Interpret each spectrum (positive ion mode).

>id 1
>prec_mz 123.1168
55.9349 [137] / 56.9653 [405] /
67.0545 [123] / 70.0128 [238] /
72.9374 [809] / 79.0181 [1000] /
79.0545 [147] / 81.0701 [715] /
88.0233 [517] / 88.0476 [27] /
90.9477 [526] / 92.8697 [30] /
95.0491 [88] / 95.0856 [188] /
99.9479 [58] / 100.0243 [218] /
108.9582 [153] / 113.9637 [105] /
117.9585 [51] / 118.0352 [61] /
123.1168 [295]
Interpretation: Ion formula C9H15+; adduct and structure open. Some main peaks are unassigned, so the spectrum may be mixed. RT 3.8 min.

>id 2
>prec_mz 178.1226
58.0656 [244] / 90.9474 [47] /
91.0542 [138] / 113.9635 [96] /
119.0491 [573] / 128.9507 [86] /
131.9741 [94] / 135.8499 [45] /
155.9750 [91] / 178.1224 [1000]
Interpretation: Ion formula C11H16NO+; adduct and structure open. This scan alone may not settle the call. (p = 0.98). RT 5.7 min.
Chance of each structure for C11H16NO [M]+: (2-formylphenyl)methyl-trimethylazanium, C[N+](C)(C)Cc1ccccc1C=O (25%); trimethyl(phenacyl)azanium, C[N+](C)(C)CC(=O)c1ccccc1 (15%); (3-formylphenyl)methyl-trimethylazanium, C[N+](C)(C)Cc1cccc(C=O)c1 (9%); (4-formylphenyl)methyl-trimethylazanium, C[N+](C)(C)Cc1ccc(C=O)cc1 (6%); something else (45%)
Fragment ions: 58.0656 C3H8N+; 91.0542 C7H7+ (loss of C4H9NO); 119.0491 C8H7O+ (loss of C3H9N); 178.1224 C11H16NO+ precursor

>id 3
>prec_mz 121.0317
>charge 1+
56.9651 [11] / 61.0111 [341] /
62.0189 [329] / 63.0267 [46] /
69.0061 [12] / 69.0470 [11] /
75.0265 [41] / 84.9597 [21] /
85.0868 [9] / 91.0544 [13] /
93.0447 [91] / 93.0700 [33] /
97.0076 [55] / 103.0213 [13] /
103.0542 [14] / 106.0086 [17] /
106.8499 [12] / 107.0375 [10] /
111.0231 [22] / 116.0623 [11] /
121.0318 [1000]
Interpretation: Ion formula probably C4H9O2S+. The call may need more than this one scan. (p = 0.83). RT 0.3 min.
Fragment ions: 61.0111 C2H5S+ (loss of C2H4O2); 63.0267 C2H7S+ (loss of C2H2O2); 75.0265 C3H7S+ (loss of CH2O2); 121.0318 C4H9O2S+ precursor

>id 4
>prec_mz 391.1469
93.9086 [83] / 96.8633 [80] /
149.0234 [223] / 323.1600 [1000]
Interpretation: Ion formula probably C15H19N8O5+. This scan alone may not settle the call. RT 6.0 min.

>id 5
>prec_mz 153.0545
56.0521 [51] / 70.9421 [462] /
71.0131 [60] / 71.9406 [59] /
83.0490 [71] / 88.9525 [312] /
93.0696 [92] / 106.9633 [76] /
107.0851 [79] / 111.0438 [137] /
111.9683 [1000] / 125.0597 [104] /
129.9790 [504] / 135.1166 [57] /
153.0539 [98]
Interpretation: Ion formula C8H9O3+; adduct and structure open. Some main peaks are unassigned, so the spectrum may be mixed. RT 5.2 min.

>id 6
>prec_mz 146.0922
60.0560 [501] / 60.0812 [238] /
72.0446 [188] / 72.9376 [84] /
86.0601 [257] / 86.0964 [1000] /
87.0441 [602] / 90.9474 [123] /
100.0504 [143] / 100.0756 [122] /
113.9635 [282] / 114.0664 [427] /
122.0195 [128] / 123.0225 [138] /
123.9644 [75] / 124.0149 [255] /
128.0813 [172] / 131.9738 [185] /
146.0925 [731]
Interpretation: Ion C5H12N3O2+, likely [M+H]+ of C5H11N3O2; structure open. Class: Carboxylic acids and derivatives. (p = 0.97). RT 0.4 min.
Chance of each structure for C5H11N3O2 [M+H]+: 4-guanidinobutanoic acid, NC(N)=NCCCC(=O)O (23%); 4-(hydrazinylmethylideneamino)butanoic acid, NN=CNCCCC(=O)O (11%); something else (66%)
Fragment ions: 60.0812 C3H10N+ (loss of C2H2N2O2); 72.0446 C3H6NO+ (loss of C2H6N2O); 86.0601 C4H8NO+ (loss of CH4N2O); 87.0441 C4H7O2+ (loss of CH5N3); 100.0504 C3H6N3O+ (loss of C2H6O); 114.0664 C4H8N3O+ (loss of CH4O); 128.0813 C5H10N3O+ (loss of H2O); 146.0925 C5H12N3O2+ precursor

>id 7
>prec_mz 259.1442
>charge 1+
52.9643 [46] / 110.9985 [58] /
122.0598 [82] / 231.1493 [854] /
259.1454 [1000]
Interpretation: Ion formula probably C15H19N2O2+. (p = 0.58). RT 4.7 min.
Fragment ions: 122.0598 C7H8NO+; 231.1493 C14H19N2O+ (loss of CO); 259.1454 C15H19N2O2+ precursor

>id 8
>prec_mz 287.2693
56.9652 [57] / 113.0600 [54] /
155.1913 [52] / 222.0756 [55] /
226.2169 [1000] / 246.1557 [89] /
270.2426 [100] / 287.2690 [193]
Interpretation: Ion C16H35N2O2+, likely [M+H]+ of C16H34N2O2; structure open. This scan alone may not settle the call. (p = 0.90). RT 4.9 min.
Fragment ions: 113.0600 C6H9O2+; 226.2169 C14H28NO+ (loss of C2H7NO); 270.2426 C16H32NO2+ (loss of NH3); 287.2690 C16H35N2O2+ precursor

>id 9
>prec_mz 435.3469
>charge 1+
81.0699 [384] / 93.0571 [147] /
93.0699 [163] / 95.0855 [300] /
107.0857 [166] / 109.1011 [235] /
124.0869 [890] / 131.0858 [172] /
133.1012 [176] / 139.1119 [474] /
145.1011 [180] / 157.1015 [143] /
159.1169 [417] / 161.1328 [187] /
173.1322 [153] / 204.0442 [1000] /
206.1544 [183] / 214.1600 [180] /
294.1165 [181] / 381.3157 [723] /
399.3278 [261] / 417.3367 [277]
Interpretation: Ion formula probably C27H47O4+. Class: Steroids and steroid derivatives. (p = 0.87). RT 4.8 min.
Chance of each structure for C27H46O4 [M+H]+: cholest-7-en-3beta,5alpha,6alpha,9alpha-tetrol, CC(C)CCCC(C)C1CCC2C3=CC(O)C4(O)CC(O)CCC4(C)C3(O)CCC21C (7%); 3beta,7beta-Dihydroxy-5beta-cholestan-26-oic acid, CC(CCCC(C)C1CCC2C3C(O)CC4CC(O)CCC4(C)C3CCC12C)C(=O)O (3%); something else (90%)
Fragment ions: 81.0699 C6H9+; 93.0699 C7H9+; 95.0855 C7H11+; 107.0857 C8H11+; 109.1011 C8H13+; 131.0858 C10H11+; 133.1012 C10H13+; 139.1119 C9H15O+; 145.1011 C11H13+; 157.1015 C12H13+; 159.1169 C12H15+; 161.1328 C12H17+; 173.1322 C13H17+; 381.3157 C27H41O+ (loss of 3 H2O); 417.3367 C27H45O3+ (loss of H2O)

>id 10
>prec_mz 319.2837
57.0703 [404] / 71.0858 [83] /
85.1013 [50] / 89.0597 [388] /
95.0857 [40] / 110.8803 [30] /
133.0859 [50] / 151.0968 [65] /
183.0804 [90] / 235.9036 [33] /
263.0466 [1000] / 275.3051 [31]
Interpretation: Ion formula C18H39O4+; adduct and structure open. RT 7.2 min.

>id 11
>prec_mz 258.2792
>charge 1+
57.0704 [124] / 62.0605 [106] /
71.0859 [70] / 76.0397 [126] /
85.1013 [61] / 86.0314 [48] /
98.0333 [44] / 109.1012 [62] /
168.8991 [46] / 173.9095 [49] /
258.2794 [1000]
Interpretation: Ion formula probably C16H36NO+. (p = 0.75). RT 5.8 min.
Fragment ions: 57.0704 C4H9+; 62.0605 C2H8NO+; 71.0859 C5H11+; 85.1013 C6H13+; 109.1012 C8H13+; 258.2794 C16H36NO+ precursor

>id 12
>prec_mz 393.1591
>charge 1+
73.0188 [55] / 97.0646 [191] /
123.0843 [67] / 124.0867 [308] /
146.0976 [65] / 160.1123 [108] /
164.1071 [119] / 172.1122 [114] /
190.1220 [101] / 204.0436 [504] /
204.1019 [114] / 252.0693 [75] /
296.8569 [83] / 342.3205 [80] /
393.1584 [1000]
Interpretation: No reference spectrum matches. Ranked ion formulas (unconfirmed): C18H25N4O4S+ (73% of fragment height). Fragments with one fitting formula: 172.1122 C12H14N+, 164.1071 C10H14NO+, 160.1123 C11H14N+, 124.0867 C6H10N3+, 97.0646 C6H9O+. RT 3.4 min.

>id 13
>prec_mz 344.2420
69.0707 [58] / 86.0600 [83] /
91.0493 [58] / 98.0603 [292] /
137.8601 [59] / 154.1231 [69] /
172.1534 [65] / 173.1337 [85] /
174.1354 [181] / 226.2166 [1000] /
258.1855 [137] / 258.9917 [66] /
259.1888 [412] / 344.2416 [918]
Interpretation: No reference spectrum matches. Formula: undetermined. Fragments with one fitting formula: 154.1231 C9H16NO+, 98.0603 C5H8NO+, 86.0600 C4H8NO+. RT 4.9 min.

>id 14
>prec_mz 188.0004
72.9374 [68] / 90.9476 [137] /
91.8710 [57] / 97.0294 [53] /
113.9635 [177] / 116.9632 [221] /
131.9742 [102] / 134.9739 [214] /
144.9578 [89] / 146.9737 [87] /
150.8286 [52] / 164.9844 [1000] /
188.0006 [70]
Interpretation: Reads as inorganic or metal-containing ion. (p = 0.80). RT 8.5 min.

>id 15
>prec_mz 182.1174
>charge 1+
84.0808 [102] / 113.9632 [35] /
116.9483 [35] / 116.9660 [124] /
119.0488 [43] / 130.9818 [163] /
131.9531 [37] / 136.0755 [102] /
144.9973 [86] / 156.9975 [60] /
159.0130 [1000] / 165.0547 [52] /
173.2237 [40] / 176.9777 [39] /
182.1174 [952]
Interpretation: Ion formula C10H16NO2+; adduct and structure open. This scan alone may not settle the call. Some main peaks are unassigned, so the spectrum may be mixed. RT 0.4 min.

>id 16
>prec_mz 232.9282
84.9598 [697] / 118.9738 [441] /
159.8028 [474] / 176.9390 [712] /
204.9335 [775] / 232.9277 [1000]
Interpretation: Reads as inorganic or metal-containing ion. (p = 0.65). RT 3.4 min.

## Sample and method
Acquired on: Q Exactive
Sample: method: C18 reversed-phase, positive mode, Q Exactive DDA; run type: blank
Dataset: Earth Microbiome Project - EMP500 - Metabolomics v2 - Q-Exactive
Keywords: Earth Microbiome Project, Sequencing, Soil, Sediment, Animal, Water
